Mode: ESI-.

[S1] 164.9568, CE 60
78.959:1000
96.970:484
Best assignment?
Tentatively dihydroxymethyl dihydrogen phosphate, O=P(O)(O)OC(O)O or a related isomer (CH5O6P, [M+Na-2H]-). Another ion of the same compound would help confirm this. (p = 0.51). Eluted at 3.2 min.
Assigned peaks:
96.970 H2O4P- loss of CHNaO2
78.959 O3P- loss of CH3NaO3

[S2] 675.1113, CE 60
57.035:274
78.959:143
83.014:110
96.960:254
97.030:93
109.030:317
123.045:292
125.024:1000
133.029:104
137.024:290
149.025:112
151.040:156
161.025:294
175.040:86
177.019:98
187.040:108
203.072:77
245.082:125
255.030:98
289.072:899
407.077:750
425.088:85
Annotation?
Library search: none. Formula candidates: C30H28O16P-, score 0.78. If right, neutral C30H29O16P, [M-H]-. Under C30H28O16P-: assigned ions: 425.088 C22H17O9-, 407.077 C22H15O8-, 289.072 C15H13O6-, 245.082 C14H13O4-, 203.072 C12H11O3-, 187.040 C11H7O3-, 177.019 C9H5O4-, 175.040 C10H7O3-, 161.025 C9H5O3-, 151.040 C8H7O3-, 149.025 C8H5O3-, 137.024 C7H5O3-, 133.029 C8H5O2-, 125.024 C6H5O3-, 123.045 C7H7O2-, 109.030 C6H5O2-, 97.030 C5H5O2-, 83.014 C4H3O2-, 78.959 O3P-, 57.035 C3H5O-. Eluted at 3.8 min.

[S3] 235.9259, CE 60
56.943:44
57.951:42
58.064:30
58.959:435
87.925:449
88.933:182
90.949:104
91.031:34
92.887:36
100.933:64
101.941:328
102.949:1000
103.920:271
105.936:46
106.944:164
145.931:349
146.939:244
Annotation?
Likely inorganic or metal-containing ion. (p = 0.80). Eluted at 3.3 min.

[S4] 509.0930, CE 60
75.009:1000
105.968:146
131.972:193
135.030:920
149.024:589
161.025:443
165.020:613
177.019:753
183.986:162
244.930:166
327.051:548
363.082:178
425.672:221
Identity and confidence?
Ion formula probably C22H21O14-. (p = 0.83). Eluted at 3.7 min.
Assigned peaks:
327.051 C17H11O7-
177.019 C9H5O4-
165.020 C8H5O4-
161.025 C9H5O3-
149.024 C8H5O3-
135.030 C4H7O5-
75.009 C2H3O3-

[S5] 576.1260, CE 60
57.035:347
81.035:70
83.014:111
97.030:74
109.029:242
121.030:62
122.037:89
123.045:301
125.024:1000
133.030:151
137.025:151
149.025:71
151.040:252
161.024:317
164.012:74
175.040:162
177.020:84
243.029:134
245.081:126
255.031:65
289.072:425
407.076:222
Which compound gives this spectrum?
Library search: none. Formula candidates: C28H22N3O11-, score 0.24. Fragments with one fitting formula: 125.024 C6H5O3-, 123.045 C7H7O2-, 109.029 C6H5O2-, 97.030 C5H5O2-, 83.014 C4H3O2-, 81.035 C5H5O-, 57.035 C3H5O-. Eluted at 3.8 min.

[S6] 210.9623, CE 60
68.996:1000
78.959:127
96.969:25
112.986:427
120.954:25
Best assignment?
Likely inorganic or metal-containing ion. (p = 0.80). Eluted at 3.4 min.

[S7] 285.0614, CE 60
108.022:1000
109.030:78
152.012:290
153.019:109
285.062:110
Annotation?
Tentatively O=C(O)c1cc(OC2OCC(O)C(O)C2O)ccc1O or a related isomer (C12H14O8, [M-H]-). Class: Organooxygen compounds. (p = 0.53). Eluted at 3.8 min.
Assigned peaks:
285.062 precursor
153.019 C7H5O4-
152.012 C7H4O4-•
109.030 C6H5O2-
108.022 C6H4O2-•
Candidates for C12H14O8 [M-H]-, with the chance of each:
O=C(O)c1cc(OC2OCC(O)C(O)C2O)ccc1O (41%)
2,3-dihydroxybenzoic acid, O=C(O)c1cccc(OC2OCC(O)C(O)C2O)c1O (4%)
not listed (55%)

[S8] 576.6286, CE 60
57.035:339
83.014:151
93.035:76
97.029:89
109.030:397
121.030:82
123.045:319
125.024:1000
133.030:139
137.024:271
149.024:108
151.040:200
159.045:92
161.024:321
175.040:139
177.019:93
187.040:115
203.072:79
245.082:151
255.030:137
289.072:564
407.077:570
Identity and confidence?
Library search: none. Formula: undetermined. Fragments with one fitting formula: 125.024 C6H5O3-, 123.045 C7H7O2-, 109.030 C6H5O2-, 97.029 C5H5O2-, 93.035 C6H5O-, 83.014 C4H3O2-, 57.035 C3H5O-. Eluted at 3.6 min.

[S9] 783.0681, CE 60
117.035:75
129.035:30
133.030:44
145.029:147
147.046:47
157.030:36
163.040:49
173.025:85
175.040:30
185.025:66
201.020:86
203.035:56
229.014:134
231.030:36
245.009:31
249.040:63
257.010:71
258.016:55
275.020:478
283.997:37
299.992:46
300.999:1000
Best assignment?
Tentatively O=C1OC2C(O)OC3COC(=O)c4cc(O)c(O)c(O)c4-c4c(cc(O)c(O)c4O)C(=O)OC3C2OC(=O)c2cc(O)c(O)c(O)c2-c2cc1c(O)c(O)c2O or a related isomer (C34H24O22, [M-H]-). Class: Tannins. (p = 0.52). Eluted at 3.2 min.
Assigned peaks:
275.020 C13H7O7-
249.040 C12H9O6-
203.035 C11H7O4-
163.040 C9H7O3-
147.046 C9H7O2-
145.029 C9H5O2-
133.030 C8H5O2-
117.035 C8H5O-
Candidates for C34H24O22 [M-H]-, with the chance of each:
Pedunculagin, O=C1OCC2OC(O)C3OC(=O)c4cc(O)c(O)c(O)c4-c4c(cc(O)c(O)c4O)C(=O)OC3C2OC(=O)c2cc(O)c(O)c(O)c2-c2c1cc(O)c(O)c2O (35%)
O=C1OCC2OC(O)C3OC(=O)c4cc(O)c(O)c(O)c4-c4c(cc(O)c(O)c4O)C(=O)OC2C3OC(=O)c2cc(O)c(O)c(O)c2-c2c1cc(O)c(O)c2O (5%)
O=C1OC2C(O)OC3COC(=O)c4cc(O)c(O)c(O)c4-c4c(cc(O)c(O)c4O)C(=O)OC3C2OC(=O)c2cc(O)c(O)c(O)c2-c2cc1c(O)c(O)c2O (4%)
O=C1OCC2OC3OC(=O)c4cc(O)c(O)c(O)c4-c4c(cc(O)c(O)c4O)C(=O)OC(C3O)C2OC(=O)c2cc(O)c(O)c(O)c2-c2c1cc(O)c(O)c2O (3%)
not listed (53%)

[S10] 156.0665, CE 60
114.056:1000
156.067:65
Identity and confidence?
Tentatively N-acetylproline, CC(=O)N1CCCC1C(=O)O (C7H11NO3, [M-H]-). (p = 0.56). Eluted at 3.2 min.
Assigned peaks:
156.067 precursor
114.056 C5H8NO2- loss of C2H2O
Candidates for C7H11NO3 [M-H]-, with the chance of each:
N-acetylproline, CC(=O)N1CCCC1C(=O)O (56%)
not listed (44%)

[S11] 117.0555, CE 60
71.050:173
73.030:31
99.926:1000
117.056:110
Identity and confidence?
Composition C5H9O3-; not identified further. This scan alone may not settle the call. The spectrum may be mixed. Eluted at 3.4 min.

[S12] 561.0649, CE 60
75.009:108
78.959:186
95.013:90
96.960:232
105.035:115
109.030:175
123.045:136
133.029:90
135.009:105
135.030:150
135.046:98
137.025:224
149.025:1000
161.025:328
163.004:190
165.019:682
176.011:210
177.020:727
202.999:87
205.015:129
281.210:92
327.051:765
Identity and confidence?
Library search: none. Formula: undetermined. Fragments with one fitting formula: 165.019 C8H5O4-, 123.045 C7H7O2-, 109.030 C6H5O2-, 75.009 C2H3O3-. Eluted at 3.5 min.

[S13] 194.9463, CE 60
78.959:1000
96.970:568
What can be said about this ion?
Likely inorganic or metal-containing ion. (p = 0.80). Eluted at 3.3 min.

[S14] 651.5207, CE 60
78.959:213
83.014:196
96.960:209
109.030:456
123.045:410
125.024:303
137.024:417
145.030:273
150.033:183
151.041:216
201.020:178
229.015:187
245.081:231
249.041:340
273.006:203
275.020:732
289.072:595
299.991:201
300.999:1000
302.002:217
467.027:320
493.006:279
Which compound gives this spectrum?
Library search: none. Formula: undetermined. Fragments with one fitting formula: 125.024 C6H5O3-, 123.045 C7H7O2-, 109.030 C6H5O2-, 83.014 C4H3O2-. The spectrum may be mixed. Eluted at 3.6 min.

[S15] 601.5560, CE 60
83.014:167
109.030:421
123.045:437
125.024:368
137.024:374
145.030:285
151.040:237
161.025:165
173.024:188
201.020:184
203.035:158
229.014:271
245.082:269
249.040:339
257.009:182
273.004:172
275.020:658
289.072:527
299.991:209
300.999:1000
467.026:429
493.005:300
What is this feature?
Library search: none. Formula: undetermined. Fragments with one fitting formula: 125.024 C6H5O3-, 123.045 C7H7O2-, 109.030 C6H5O2-, 83.014 C4H3O2-. Eluted at 3.6 min.

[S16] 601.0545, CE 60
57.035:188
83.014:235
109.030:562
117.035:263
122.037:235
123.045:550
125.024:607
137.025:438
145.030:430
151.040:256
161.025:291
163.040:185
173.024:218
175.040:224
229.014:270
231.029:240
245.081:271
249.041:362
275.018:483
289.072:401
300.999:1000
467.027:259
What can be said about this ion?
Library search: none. Formula: undetermined. Fragments with one fitting formula: 125.024 C6H5O3-, 123.045 C7H7O2-, 109.030 C6H5O2-, 83.014 C4H3O2-, 57.035 C3H5O-. Eluted at 3.5 min.

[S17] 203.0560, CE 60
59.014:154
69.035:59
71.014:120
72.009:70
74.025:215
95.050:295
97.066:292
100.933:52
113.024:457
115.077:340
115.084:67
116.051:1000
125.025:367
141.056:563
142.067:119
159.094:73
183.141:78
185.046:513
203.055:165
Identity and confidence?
Likely formula C8H12O6 ([M-H]-, ion C8H11O6-). (p = 0.99). Eluted at 3.7 min.
Assigned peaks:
203.055 precursor
185.046 C8H9O5- loss of H2O
141.056 C7H9O3- loss of CH2O3
125.025 C6H5O3- loss of C2H6O3
115.077 C6H11O2- loss of C2O4
113.024 C5H5O3- loss of C3H6O3
97.066 C6H9O-
95.050 C6H7O-
71.014 C3H3O2-
69.035 C4H5O-
59.014 C2H3O2-
Candidates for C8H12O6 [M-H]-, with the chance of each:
pentane-1,3,5-tricarboxylic acid, O=C(O)CCC(CCC(=O)O)C(=O)O (11%)
pentane-1,2,3-tricarboxylic acid, CCC(C(=O)O)C(CC(=O)O)C(=O)O (3%)
not listed (86%)

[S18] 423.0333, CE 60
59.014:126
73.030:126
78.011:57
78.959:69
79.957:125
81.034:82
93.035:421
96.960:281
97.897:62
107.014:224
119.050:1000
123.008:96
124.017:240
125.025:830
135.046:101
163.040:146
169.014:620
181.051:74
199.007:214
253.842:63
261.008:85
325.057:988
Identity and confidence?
Likely formula C14H17O13P ([M-H]-, ion C14H16O13P-). This scan alone may not settle the call. (p = 0.90). Eluted at 3.3 min.
Assigned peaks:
325.057 C14H13O9- loss of H3PO4
181.051 C9H9O4-
169.014 C7H5O5-
163.040 C9H7O3-
135.046 C8H7O2-
125.025 C6H5O3-
124.017 C6H4O3-•
119.050 C8H7O-
93.035 C6H5O-
81.034 C5H5O-
78.959 O3P-
73.030 C3H5O2-
59.014 C2H3O2-

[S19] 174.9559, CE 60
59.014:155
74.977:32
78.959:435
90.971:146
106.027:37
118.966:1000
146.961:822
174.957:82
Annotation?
Likely inorganic or metal-containing ion. (p = 0.80). Eluted at 3.3 min.

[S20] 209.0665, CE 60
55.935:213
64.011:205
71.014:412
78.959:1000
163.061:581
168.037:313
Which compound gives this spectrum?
Composition C7H13O7-; not identified further. Much of the strong signal is not assigned to this ion. Eluted at 3.6 min.

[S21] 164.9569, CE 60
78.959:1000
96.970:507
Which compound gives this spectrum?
Tentatively dihydroxymethyl dihydrogen phosphate, O=P(O)(O)OC(O)O or a related isomer (CH5O6P, [M+Na-2H]-). Another ion of the same compound would help confirm this. (p = 0.51). Eluted at 3.4 min.
Assigned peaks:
96.970 H2O4P- loss of CHNaO2
78.959 O3P- loss of CH3NaO3

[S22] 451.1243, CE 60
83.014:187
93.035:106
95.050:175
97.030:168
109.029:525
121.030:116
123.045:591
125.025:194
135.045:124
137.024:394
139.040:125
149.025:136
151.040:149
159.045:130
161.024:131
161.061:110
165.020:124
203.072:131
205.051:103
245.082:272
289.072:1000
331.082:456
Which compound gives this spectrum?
Tentatively Catechin 7-O-glucopyranoside, OCC1OC(Oc2cc(O)c3c(c2)OC(c2ccc(O)c(O)c2)C(O)C3)C(O)C(O)C1O or a related isomer (C21H24O11, [M-H]-). (p = 0.52). Eluted at 3.5 min.
Assigned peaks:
331.082 C17H15O7-
289.072 C15H13O6-
245.082 C14H13O4-
205.051 C11H9O4-
203.072 C12H11O3-
165.020 C8H5O4-
161.061 C10H9O2-
161.024 C9H5O3-
159.045 C10H7O2-
151.040 C8H7O3-
149.025 C8H5O3-
139.040 C7H7O3-
137.024 C7H5O3-
135.045 C8H7O2-
125.025 C6H5O3-
123.045 C7H7O2-
121.030 C7H5O2-
109.029 C6H5O2-
97.030 C5H5O2-
95.050 C6H7O-
93.035 C6H5O-
83.014 C4H3O2-
Candidates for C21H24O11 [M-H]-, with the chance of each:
Catechin 7-O-glucopyranoside, OCC1OC(Oc2cc(O)c3c(c2)OC(c2ccc(O)c(O)c2)C(O)C3)C(O)C(O)C1O (38%)
Catechin-5-O-glucoside, OCC1OC(Oc2cc(O)cc3c2CC(O)C(c2ccc(O)c(O)c2)O3)C(O)C(O)C1O (14%)
not listed (48%)

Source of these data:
MS platform: Thermo Q Exactive Orbitrap
Preparation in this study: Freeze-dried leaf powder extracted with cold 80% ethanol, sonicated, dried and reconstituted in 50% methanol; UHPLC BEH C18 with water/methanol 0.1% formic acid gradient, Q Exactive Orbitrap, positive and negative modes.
Run type: pooled QC
Method: negative mode
This injection: material: Plant; chromatography: Reversed phase; ACQUITY UPLC BEH C18 (100 x 2.1mm,1.7um)
Data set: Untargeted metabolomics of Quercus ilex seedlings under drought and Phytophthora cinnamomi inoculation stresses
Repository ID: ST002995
